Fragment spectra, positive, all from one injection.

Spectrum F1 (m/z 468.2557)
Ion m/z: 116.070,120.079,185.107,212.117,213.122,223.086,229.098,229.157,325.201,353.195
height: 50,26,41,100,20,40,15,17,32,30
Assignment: Fragments with one fitting formula: 116.070 C5H10NO2+. Elutes at 327 s.

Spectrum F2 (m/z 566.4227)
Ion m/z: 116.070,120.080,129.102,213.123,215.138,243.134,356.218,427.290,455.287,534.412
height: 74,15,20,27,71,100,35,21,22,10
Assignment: Fragments with one fitting formula: 116.070 C5H10NO2+. Elutes at 328 s.

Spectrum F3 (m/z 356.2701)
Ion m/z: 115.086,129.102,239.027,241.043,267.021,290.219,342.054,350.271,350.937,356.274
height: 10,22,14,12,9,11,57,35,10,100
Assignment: Fragments with one fitting formula: 115.086 C5H11N2O+. Elutes at 328 s.

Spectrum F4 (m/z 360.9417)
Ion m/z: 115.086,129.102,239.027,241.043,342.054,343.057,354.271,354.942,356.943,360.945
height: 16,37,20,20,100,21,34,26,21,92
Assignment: Fragments with one fitting formula: 115.086 C5H11N2O+. Elutes at 330 s.

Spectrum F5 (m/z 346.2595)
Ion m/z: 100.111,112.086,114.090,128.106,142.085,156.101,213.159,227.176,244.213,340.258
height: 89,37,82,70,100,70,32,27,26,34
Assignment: Fragments with one fitting formula: 100.111 C6H14N+. Elutes at 330 s.

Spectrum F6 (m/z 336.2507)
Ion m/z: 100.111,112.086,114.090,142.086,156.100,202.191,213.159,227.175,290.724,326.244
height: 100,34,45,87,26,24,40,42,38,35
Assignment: Likely formula C20H33NO3 ([M+H]+, ion C20H34NO3+). Elutes at 331 s.
Annotated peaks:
156.100 = C8H14NO2+
142.086 = C7H12NO2+
114.090 = C6H12NO+
100.111 = C6H14N+
Chance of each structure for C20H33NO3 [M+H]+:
Oxeladin, CCN(CC)CCOCCOC(=O)C(CC)(CC)c1ccccc1: 25%
CCCCCCCCCCCNC(Cc1ccc(O)cc1)C(=O)O: 6%
not listed: 69%

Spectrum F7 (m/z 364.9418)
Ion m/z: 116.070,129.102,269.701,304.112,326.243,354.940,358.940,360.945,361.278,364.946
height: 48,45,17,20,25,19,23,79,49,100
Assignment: Fragments with one fitting formula: 116.070 C5H10NO2+. Elutes at 331 s.

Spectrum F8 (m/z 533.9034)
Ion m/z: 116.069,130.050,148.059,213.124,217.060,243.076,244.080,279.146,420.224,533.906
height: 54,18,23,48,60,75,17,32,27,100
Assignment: Fragments with one fitting formula: 116.069 C5H10NO2+. Elutes at 332 s.

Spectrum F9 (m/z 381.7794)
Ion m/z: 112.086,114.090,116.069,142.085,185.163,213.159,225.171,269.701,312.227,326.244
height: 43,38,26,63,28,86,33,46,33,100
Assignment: Fragments with one fitting formula: 116.069 C5H10NO2+. Elutes at 332 s.

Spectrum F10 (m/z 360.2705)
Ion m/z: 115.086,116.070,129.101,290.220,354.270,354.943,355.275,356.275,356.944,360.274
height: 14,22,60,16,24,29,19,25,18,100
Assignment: Fragments with one fitting formula: 116.070 C5H10NO2+, 115.086 C5H11N2O+. Elutes at 335 s.

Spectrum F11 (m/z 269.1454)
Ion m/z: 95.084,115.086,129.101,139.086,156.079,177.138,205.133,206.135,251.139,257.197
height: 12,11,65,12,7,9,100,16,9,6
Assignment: Fragments with one fitting formula: 115.086 C5H11N2O+. Elutes at 336 s.

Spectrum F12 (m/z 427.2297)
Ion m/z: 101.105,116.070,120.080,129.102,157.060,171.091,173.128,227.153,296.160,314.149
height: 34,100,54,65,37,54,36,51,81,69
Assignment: Fragments with one fitting formula: 116.070 C5H10NO2+, 101.105 C5H13N2+. Elutes at 337 s.

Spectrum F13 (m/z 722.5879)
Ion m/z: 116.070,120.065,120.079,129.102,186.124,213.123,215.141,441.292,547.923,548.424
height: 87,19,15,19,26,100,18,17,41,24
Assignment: Fragments with one fitting formula: 120.065 C4H10NO3+, 116.070 C5H10NO2+. Elutes at 337 s.

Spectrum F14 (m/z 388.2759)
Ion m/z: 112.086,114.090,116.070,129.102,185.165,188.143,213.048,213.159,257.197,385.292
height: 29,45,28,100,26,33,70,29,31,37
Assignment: Tentative composition C19H38N3O5+. This scan alone may not settle the call. Elutes at 338 s.
Annotated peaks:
213.159 = C11H21N2O2+
188.143 = C13H18N+
185.165 = C10H21N2O+
116.070 = C5H10NO2+
114.090 = C6H12NO+
112.086 = C5H10N3+
Chance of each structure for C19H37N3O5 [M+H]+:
CCCCCC(O)CC(=O)NC(C(=O)NC(CCCCN)C(=O)O)C(C)C (in silico): 11%
not listed: 89%

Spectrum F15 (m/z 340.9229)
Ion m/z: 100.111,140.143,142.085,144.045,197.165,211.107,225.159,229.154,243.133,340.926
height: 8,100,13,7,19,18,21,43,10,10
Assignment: Fragments with one fitting formula: 140.143 C9H18N+, 100.111 C6H14N+. Elutes at 340 s.

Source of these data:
Organism or sample type: Photorhabdus or Xenorhabdus
Instrument: impact
Preparation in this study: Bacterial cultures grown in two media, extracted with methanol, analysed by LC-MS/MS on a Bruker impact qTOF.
Method: Bruker impact qTOF LC-MS/MS
Extract: methanol
Material: bacterial culture extract
Project: PhotoXeno Thai screen
Keywords: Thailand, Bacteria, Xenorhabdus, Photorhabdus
